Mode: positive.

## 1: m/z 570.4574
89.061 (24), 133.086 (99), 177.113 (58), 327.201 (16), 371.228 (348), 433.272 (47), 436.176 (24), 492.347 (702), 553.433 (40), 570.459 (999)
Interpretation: Likely formula C29H60O9 ([M+NH4]+, ion C29H64NO9+). RT 1.8 min.

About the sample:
Source: Mus musculus
Run details: material: retinal tissue; time: 1 year old; genotype: Abca1/Abcg1 double knockout, rod specific
Dataset: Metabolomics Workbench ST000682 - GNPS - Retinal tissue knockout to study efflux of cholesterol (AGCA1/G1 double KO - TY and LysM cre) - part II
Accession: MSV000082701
